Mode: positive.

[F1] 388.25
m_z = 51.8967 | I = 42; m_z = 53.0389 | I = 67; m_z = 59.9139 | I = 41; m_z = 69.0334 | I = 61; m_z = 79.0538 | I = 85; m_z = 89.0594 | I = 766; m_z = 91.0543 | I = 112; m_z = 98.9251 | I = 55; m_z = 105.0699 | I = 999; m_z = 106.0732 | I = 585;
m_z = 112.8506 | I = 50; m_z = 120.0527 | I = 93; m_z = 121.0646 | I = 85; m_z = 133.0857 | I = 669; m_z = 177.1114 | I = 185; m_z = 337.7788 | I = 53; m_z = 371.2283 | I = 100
By mass alone: 133.0857 C6H13O3+, 121.0646 C8H9O+, 105.0699 C8H9+, 91.0543 C7H7+, 89.0594 C4H9O2+, 79.0538 C6H7+, 69.0334 C4H5O+, 53.0389 C4H5+. Possible markers: 133.0857 (polyethylene glycol unit), 89.0594 (polyethylene glycol unit). Retention time: 4.3 min.

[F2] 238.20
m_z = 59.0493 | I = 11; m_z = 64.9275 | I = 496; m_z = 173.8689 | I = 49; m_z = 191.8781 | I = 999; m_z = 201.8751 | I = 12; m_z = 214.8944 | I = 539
Reads as inorganic or metal-containing ion. Confidence 0.80. Retention time: 4.3 min.

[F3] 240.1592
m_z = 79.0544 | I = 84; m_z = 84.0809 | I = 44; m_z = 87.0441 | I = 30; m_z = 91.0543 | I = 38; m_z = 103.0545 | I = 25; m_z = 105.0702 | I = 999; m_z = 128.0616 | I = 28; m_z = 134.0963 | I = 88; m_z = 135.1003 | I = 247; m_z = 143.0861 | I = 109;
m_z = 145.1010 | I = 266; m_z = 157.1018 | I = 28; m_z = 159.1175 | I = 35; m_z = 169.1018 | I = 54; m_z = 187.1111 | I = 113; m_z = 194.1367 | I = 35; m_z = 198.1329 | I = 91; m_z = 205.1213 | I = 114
By mass alone: 134.0963 C9H12N+, 105.0702 C8H9+, 79.0544 C6H7+. Retention time: 4.3 min.

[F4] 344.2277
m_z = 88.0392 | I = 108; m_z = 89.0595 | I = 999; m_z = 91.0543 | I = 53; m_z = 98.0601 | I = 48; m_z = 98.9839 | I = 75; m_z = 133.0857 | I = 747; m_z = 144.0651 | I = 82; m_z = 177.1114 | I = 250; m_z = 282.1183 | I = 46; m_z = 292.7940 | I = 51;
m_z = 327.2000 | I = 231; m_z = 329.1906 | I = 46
By mass alone: 144.0651 C6H10NO3+, 133.0857 C6H13O3+, 91.0543 C7H7+, 89.0595 C4H9O2+, 88.0392 C3H6NO2+. Possible markers: 133.0857 (polyethylene glycol unit), 89.0595 (polyethylene glycol unit). Retention time: 4.4 min.

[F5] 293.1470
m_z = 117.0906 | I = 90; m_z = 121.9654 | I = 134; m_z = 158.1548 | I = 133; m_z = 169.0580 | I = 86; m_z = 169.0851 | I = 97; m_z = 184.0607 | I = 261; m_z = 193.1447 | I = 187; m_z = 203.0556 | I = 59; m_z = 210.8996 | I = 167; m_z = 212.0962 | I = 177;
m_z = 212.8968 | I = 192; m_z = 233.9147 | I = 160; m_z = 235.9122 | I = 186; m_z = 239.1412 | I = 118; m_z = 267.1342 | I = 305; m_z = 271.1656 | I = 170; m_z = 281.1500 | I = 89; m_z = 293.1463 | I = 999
By mass alone: 117.0906 C6H13O2+. Retention time: 4.4 min.

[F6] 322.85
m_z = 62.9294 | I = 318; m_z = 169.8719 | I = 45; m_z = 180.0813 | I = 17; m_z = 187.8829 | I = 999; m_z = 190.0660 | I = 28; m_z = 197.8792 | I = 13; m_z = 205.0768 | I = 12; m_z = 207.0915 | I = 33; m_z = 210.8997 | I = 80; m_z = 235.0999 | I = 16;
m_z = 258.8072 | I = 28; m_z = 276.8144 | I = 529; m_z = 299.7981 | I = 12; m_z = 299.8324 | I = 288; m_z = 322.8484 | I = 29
Reads as inorganic or metal-containing ion. Confidence 0.80. Retention time: 4.4 min.

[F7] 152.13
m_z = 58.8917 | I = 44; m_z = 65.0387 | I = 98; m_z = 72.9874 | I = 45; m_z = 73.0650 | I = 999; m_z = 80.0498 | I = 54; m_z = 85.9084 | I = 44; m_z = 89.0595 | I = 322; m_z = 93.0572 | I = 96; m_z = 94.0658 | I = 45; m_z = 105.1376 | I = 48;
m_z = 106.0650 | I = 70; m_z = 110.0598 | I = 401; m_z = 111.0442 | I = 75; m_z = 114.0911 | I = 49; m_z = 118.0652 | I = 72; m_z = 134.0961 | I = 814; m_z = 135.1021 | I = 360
By mass alone: 80.0498 C5H6N+. Retention time: 4.4 min.

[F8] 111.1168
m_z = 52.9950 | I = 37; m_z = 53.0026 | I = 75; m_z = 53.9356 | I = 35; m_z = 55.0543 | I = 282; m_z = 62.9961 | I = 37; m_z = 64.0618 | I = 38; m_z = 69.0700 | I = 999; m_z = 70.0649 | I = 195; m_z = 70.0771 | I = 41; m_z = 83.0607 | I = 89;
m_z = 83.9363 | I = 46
By mass alone: 69.0700 C5H9+, 55.0543 C4H7+. Retention time: 4.4 min.

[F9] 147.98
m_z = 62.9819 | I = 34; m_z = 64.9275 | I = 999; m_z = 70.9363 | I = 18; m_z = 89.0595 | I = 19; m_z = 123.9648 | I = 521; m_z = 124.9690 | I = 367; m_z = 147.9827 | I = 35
Reads as inorganic or metal-containing ion. Confidence 0.80. Retention time: 4.4 min.

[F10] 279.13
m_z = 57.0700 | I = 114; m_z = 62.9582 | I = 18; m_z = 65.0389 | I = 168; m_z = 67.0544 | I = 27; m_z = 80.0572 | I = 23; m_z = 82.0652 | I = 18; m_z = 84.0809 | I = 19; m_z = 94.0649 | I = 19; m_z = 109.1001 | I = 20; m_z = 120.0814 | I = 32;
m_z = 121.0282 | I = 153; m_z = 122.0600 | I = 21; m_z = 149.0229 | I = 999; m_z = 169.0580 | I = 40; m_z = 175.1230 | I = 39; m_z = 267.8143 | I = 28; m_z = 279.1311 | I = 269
By mass alone: 65.0389 C5H5+, 57.0700 C4H9+. Retention time: 4.4 min.

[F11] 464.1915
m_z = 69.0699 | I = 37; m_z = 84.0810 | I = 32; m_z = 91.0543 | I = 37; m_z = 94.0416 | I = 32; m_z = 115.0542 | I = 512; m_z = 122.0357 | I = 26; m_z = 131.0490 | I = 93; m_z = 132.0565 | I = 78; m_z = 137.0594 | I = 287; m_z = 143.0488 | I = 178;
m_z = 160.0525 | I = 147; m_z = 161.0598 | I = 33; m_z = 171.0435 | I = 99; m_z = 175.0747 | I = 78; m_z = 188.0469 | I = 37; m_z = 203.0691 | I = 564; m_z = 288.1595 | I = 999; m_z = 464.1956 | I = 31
By mass alone: 143.0488 C10H7O+, 115.0542 C9H7+. Retention time: 4.4 min.

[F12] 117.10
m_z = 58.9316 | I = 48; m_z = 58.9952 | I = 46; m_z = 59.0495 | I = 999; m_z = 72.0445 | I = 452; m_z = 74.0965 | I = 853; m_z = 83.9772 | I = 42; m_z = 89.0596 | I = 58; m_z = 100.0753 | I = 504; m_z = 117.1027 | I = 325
By mass alone: 100.0753 C5H10NO+. Retention time: 4.4 min.

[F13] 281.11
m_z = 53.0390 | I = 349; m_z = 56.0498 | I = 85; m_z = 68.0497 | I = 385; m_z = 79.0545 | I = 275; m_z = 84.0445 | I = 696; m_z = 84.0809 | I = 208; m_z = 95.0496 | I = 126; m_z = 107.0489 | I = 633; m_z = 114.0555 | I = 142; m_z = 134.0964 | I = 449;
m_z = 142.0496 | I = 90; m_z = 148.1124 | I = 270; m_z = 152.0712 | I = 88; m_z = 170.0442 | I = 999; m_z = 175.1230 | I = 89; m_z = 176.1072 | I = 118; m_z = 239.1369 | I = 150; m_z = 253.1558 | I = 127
By mass alone: 142.0496 C6H8NO3+, 114.0555 C5H8NO2+, 107.0489 C7H7O+, 95.0496 C6H7O+, 84.0809 C5H10N+, 84.0445 C4H6NO+, 79.0545 C6H7+, 68.0497 C4H6N+, 56.0498 C3H6N+, 53.0390 C4H5+. Possible markers: 84.0809 (lysine or pipecolate immonium), 84.0445 (glutamate or glutamine fragment). Retention time: 4.4 min.

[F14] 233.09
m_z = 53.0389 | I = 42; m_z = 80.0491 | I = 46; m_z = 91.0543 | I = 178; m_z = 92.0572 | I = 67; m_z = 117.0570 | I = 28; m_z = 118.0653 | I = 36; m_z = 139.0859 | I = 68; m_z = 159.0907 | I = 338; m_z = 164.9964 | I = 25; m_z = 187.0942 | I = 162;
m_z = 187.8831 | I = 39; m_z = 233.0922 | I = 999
By mass alone: 118.0653 C8H8N+, 91.0543 C7H7+, 80.0491 C5H6N+, 53.0389 C4H5+. Possible markers: 91.0543 (benzyl or tropylium). Retention time: 4.4 min.

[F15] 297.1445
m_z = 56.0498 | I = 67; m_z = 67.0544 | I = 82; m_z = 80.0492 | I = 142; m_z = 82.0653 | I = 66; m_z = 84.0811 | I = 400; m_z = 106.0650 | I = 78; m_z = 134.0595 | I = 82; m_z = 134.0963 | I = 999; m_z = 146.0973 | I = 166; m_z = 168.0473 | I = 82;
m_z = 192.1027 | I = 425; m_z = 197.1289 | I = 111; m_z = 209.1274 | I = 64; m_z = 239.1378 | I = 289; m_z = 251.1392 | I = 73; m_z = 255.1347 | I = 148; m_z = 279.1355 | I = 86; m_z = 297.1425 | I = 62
By mass alone: 134.0963 C9H12N+, 106.0650 C7H8N+, 84.0811 C5H10N+, 82.0653 C5H8N+, 80.0492 C5H6N+, 67.0544 C5H7+, 56.0498 C3H6N+. Possible markers: 84.0811 (lysine or pipecolate immonium). Retention time: 4.4 min.

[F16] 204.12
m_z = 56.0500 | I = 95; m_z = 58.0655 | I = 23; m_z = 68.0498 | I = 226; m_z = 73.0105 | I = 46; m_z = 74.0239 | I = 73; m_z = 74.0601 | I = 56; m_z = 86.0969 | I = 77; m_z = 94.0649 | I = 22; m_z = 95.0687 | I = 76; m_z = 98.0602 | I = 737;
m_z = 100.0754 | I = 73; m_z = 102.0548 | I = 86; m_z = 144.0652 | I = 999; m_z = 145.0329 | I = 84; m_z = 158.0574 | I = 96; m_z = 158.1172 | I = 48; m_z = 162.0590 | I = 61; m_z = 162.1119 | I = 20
By mass alone: 144.0652 C6H10NO3+. Retention time: 4.4 min.

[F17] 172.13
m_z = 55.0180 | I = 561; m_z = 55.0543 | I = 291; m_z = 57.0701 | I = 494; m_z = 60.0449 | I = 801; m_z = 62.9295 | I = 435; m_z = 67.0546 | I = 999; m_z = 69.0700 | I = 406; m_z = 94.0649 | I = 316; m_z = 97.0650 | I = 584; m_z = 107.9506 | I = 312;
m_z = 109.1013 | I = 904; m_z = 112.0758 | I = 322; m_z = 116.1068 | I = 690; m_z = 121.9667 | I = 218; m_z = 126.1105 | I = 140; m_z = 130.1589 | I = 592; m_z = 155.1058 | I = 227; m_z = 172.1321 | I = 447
By mass alone: 116.1068 C6H14NO+, 112.0758 C6H10NO+. Retention time: 4.4 min.

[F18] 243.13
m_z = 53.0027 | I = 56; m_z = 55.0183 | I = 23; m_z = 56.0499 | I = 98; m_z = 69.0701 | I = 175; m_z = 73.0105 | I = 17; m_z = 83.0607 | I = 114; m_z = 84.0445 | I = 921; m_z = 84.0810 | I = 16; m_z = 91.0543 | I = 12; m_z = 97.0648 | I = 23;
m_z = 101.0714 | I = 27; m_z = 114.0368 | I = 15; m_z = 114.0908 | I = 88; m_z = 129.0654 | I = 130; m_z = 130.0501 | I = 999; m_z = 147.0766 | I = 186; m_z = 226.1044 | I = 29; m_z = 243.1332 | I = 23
By mass alone: 147.0766 C5H11N2O3+, 69.0701 C5H9+, 56.0499 C3H6N+. Retention time: 4.4 min.

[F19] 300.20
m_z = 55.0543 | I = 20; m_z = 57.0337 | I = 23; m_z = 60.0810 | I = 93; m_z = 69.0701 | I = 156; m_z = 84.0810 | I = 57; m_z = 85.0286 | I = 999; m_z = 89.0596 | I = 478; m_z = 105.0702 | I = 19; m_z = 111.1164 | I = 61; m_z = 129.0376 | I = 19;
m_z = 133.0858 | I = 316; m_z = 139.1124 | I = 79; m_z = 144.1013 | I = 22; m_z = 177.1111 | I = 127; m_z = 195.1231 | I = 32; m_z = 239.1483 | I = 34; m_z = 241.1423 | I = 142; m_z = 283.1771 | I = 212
By mass alone: 111.1164 C8H15+, 89.0596 C4H9O2+, 85.0286 C4H5O2+, 84.0810 C5H10N+, 69.0701 C5H9+, 60.0810 C3H10N+. Possible markers: 89.0596 (polyethylene glycol unit), 85.0286 (the acylcarnitine marker). Retention time: 4.4 min.

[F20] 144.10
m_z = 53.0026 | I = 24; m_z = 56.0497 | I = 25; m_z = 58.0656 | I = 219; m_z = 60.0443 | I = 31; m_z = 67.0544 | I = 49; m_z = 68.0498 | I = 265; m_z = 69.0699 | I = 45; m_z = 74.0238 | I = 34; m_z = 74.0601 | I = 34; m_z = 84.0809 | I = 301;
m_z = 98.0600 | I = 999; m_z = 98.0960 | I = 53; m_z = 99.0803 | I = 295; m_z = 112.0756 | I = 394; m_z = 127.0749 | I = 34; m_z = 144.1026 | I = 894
By mass alone: 112.0756 C6H10NO+, 99.0803 C6H11O+, 98.0960 C6H12N+, 98.0600 C5H8NO+, 68.0498 C4H6N+. Retention time: 4.4 min.

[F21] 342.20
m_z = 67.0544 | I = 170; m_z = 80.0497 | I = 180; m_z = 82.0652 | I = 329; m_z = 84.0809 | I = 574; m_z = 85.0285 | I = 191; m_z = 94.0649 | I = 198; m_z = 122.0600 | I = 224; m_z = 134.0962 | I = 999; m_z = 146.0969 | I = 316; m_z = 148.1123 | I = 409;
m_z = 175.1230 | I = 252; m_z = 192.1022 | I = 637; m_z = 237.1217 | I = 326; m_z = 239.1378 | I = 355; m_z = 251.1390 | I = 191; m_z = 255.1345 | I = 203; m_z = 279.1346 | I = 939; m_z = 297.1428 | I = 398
By mass alone: 148.1123 C10H14N+, 146.0969 C10H12N+, 134.0962 C9H12N+, 122.0600 C7H8NO+, 94.0649 C6H8N+, 85.0285 C4H5O2+, 84.0809 C5H10N+, 82.0652 C5H8N+, 80.0497 C5H6N+, 67.0544 C5H7+. Possible markers: 84.0809 (lysine or pipecolate immonium). Retention time: 4.4 min.

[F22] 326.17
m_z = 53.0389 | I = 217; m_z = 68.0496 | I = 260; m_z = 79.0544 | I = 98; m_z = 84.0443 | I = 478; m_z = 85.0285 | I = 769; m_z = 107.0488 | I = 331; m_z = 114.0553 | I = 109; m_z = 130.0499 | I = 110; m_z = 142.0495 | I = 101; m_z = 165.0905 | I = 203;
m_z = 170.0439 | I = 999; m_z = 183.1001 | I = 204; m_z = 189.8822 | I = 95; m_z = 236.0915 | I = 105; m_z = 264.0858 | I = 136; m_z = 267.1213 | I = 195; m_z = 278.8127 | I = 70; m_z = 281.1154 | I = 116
By mass alone: 142.0495 C6H8NO3+, 130.0499 C5H8NO3+, 114.0553 C5H8NO2+, 107.0488 C7H7O+, 85.0285 C4H5O2+, 84.0443 C4H6NO+, 79.0544 C6H7+, 68.0496 C4H6N+, 53.0389 C4H5+. Possible markers: 84.0443 (glutamate or glutamine fragment). Retention time: 4.5 min.

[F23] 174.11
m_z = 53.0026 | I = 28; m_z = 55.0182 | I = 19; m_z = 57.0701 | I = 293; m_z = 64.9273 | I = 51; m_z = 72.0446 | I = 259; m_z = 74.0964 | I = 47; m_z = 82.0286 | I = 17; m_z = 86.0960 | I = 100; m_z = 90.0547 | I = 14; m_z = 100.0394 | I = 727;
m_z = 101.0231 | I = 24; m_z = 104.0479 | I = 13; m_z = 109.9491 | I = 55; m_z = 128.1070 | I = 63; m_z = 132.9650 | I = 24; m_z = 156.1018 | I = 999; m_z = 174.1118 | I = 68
By mass alone: 100.0394 C4H6NO2+. Retention time: 4.5 min.

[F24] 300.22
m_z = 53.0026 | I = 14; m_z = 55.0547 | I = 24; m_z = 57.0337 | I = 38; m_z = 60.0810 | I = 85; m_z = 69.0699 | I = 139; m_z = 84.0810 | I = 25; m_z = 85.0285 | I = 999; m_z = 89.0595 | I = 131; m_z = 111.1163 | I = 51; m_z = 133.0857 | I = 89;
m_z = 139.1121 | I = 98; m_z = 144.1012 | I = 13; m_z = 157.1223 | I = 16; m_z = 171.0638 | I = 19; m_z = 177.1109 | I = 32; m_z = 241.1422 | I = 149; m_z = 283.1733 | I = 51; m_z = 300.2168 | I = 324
By mass alone: 111.1163 C8H15+, 89.0595 C4H9O2+, 85.0285 C4H5O2+, 69.0699 C5H9+, 60.0810 C3H10N+. Possible markers: 85.0285 (the acylcarnitine marker). Retention time: 4.5 min.

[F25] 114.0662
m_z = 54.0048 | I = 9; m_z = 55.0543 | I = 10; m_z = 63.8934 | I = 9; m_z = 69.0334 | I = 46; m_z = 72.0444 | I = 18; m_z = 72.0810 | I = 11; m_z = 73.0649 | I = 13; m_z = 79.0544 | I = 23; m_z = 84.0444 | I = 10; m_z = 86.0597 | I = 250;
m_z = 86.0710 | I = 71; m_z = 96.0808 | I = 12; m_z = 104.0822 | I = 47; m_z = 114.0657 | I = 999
By mass alone: 86.0710 C3H8N3+, 86.0597 C4H8NO+, 73.0649 C4H9O+, 72.0444 C3H6NO+, 69.0334 C4H5O+. Retention time: 4.5 min.

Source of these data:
Organism: Homo sapiens
Mass spectrometer: Q Exactive
Sample: smoking: ExSmoker; method: pHILIC, Q Exactive, positive mode MS/MS; material: urine; clinical group: resistant hypertension patients; extract: chloroform/methanol/water (1:3:1)
Study: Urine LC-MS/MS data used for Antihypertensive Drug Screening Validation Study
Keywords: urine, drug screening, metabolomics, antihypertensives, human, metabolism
